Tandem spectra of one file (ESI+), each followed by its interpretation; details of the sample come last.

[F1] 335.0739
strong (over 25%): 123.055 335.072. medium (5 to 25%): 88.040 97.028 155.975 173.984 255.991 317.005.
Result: Low-mass fragments fit 123.055 C6H7N2O+, 97.028 C5H5O2+, 88.040 C3H6NO2+. RT = 86 s

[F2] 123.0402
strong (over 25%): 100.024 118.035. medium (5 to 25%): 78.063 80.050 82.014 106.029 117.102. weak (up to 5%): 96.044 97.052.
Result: Reads as magnesium adduct ion (MgC4H7N2O+). Confidence 0.90. RT = 62 s

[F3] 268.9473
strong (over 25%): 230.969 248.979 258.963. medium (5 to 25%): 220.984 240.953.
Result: Likely inorganic or metal-containing ion. Confidence 0.80. RT = 62 s

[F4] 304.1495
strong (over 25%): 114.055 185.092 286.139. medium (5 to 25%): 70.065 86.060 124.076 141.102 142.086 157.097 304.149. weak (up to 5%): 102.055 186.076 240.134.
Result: [M+H]+ of C12H21N3O6, probably Nicotianamine, NC(CCNC(CCN1CCC1C(=O)O)C(=O)O)C(=O)O. Class: Carboxylic acids and derivatives. Confidence 0.76. RT = 88 s.
Assigned peaks: m/z 70.065 C4H8N+; m/z 86.060 C4H8NO+; m/z 102.055 C4H8NO2+; m/z 114.055 C5H8NO2+; m/z 124.076 C7H10NO+; m/z 141.102 C7H13N2O+; m/z 142.086 C7H12NO2+; m/z 157.097 C7H13N2O2+; m/z 185.092 C8H13N2O3+; m/z 186.076 C8H12NO4+; m/z 240.134 C11H18N3O3+ (loss of CH2O2 + H2O); m/z 286.139 C12H20N3O5+ (loss of H2O); m/z 304.149 precursor
Candidates for C12H21N3O6 [M+H]+, with the chance of each: 76% Nicotianamine, NC(CCNC(CCN1CCC1C(=O)O)C(=O)O)C(=O)O; 24% not listed

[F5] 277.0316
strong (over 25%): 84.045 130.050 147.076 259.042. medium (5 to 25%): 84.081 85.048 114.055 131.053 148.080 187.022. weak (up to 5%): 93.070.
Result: Low-mass fragments fit 130.050 C5H8NO3+, 114.055 C5H8NO2+, 84.045 C4H6NO+. RT = 95 s

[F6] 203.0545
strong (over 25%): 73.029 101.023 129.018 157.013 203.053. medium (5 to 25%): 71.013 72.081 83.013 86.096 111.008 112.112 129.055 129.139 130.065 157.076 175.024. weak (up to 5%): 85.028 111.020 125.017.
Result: Precursor loses C2H4 to 175.024, C2H6O to 157.013, C2H2O3 to 129.055, C5H8O4 to 71.013. Low-mass fragments fit 157.013 C6H5O5+, 129.055 C6H9O3+, 111.008 C5H3O3+, 101.023 C4H5O3+, 83.013 C4H3O2+, 73.029 C3H5O2+, 71.013 C3H3O2+. RT = 110 s

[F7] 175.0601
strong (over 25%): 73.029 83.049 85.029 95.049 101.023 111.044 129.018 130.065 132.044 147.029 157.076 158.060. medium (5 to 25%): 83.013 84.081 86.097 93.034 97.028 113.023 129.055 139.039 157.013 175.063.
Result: Precursor loses C2H4 to 147.029, 2 H2O to 139.039, C2H6O to 129.018, CH2O2 + H2O to 111.044. Low-mass fragments fit 147.029 C5H7O5+, 129.055 C6H9O3+, 113.023 C5H5O3+, 111.044 C6H7O2+, 101.023 C4H5O3+, 97.028 C5H5O2+, 95.049 C6H7O+, 85.029 C4H5O2+, 83.049 C5H7O+, 83.013 C4H3O2+, 73.029 C3H5O2+. RT = 109 s

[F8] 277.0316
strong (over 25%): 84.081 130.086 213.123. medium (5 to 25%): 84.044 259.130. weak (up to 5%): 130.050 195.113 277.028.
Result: Low-mass fragments fit 84.044 C4H6NO+. Tentative formulas, best first: C9H13N2O4S2+ 0.08. RT = 86 s

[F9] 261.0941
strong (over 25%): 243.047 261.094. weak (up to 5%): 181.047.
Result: Tentative composition C9H18NaO7+. Another ion of the same compound would help confirm this. RT = 107 s

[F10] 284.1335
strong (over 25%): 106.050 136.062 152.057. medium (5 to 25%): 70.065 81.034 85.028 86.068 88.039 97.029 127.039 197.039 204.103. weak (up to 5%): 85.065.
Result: Low-mass fragments fit 106.050 C3H8NO3+, 97.029 C5H5O2+, 88.039 C3H6NO2+, 81.034 C5H5O+, 70.065 C4H8N+. RT = 112 s

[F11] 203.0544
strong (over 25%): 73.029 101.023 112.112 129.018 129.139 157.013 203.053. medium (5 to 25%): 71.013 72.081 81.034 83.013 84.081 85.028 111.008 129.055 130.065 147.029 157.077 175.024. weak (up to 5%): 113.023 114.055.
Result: Precursor loses C2H4 to 175.024, C2H6O to 157.013, C2H2O3 to 129.055, C5H8O4 to 71.013. Low-mass fragments fit 157.013 C6H5O5+, 129.055 C6H9O3+, 111.008 C5H3O3+, 101.023 C4H5O3+, 85.028 C4H5O2+, 83.013 C4H3O2+, 81.034 C5H5O+, 73.029 C3H5O2+, 71.013 C3H3O2+. RT = 92 s

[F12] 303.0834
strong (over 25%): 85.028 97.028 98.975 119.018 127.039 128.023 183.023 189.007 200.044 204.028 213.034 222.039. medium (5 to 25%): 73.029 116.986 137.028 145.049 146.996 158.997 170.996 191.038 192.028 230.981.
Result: Low-mass fragments fit 127.039 C6H7O3+, 97.028 C5H5O2+, 85.028 C4H5O2+, 73.029 C3H5O2+. RT = 78 s

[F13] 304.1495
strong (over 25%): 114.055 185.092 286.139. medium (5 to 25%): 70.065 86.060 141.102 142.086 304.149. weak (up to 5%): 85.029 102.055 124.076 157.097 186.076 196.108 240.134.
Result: [M+H]+ of C12H21N3O6, probably Nicotianamine, NC(CCNC(CCN1CCC1C(=O)O)C(=O)O)C(=O)O. Class: Carboxylic acids and derivatives. Confidence 0.75. RT = 79 s.
Assigned peaks: m/z 70.065 C4H8N+; m/z 85.029 C4H5O2+; m/z 86.060 C4H8NO+; m/z 102.055 C4H8NO2+; m/z 114.055 C5H8NO2+; m/z 124.076 C7H10NO+; m/z 141.102 C7H13N2O+; m/z 142.086 C7H12NO2+; m/z 157.097 C7H13N2O2+; m/z 185.092 C8H13N2O3+; m/z 186.076 C8H12NO4+; m/z 196.108 C9H14N3O2+; m/z 240.134 C11H18N3O3+ (loss of CH2O2 + H2O); m/z 286.139 C12H20N3O5+ (loss of H2O); m/z 304.149 precursor
Candidates for C12H21N3O6 [M+H]+, with the chance of each: 75% Nicotianamine, NC(CCNC(CCN1CCC1C(=O)O)C(=O)O)C(=O)O; 25% not listed

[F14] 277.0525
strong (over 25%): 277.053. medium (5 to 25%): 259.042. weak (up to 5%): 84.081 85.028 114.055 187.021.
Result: Ion C8H14NaO9+, likely [M+Na]+ of C8H14O9; structure open. This scan alone may not settle the call. Confidence 0.71. RT = 93 s.
Assigned peaks: m/z 85.028 C4H5O2+; m/z 187.021 C5H8NaO6+ (loss of C3H6O3); m/z 259.042 C8H12NaO8+ (loss of H2O); m/z 277.053 precursor

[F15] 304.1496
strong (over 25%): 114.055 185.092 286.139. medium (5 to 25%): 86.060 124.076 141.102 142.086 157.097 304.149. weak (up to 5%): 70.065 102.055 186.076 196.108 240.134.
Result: [M+H]+ of C12H21N3O6, probably Nicotianamine, NC(CCNC(CCN1CCC1C(=O)O)C(=O)O)C(=O)O. Class: Carboxylic acids and derivatives. Confidence 0.75. RT = 98 s.
Assigned peaks: m/z 70.065 C4H8N+; m/z 86.060 C4H8NO+; m/z 102.055 C4H8NO2+; m/z 114.055 C5H8NO2+; m/z 124.076 C7H10NO+; m/z 141.102 C7H13N2O+; m/z 142.086 C7H12NO2+; m/z 157.097 C7H13N2O2+; m/z 185.092 C8H13N2O3+; m/z 186.076 C8H12NO4+; m/z 196.108 C9H14N3O2+; m/z 240.134 C11H18N3O3+ (loss of CH2O2 + H2O); m/z 286.139 C12H20N3O5+ (loss of H2O); m/z 304.149 precursor
Candidates for C12H21N3O6 [M+H]+, with the chance of each: 75% Nicotianamine, NC(CCNC(CCN1CCC1C(=O)O)C(=O)O)C(=O)O; 25% not listed

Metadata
Sample origin: Solanum lycopersicum
Instrument: Q Exactive
Preparation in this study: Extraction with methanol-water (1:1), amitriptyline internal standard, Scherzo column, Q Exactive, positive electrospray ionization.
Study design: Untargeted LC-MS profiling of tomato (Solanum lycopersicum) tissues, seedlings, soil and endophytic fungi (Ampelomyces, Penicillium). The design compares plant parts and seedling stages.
Time: 2 days post planting
Method: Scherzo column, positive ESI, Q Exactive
Extract: methanol-water (1:1)
Material: Seedling
Project: Tomato Endophyte Positive Mode
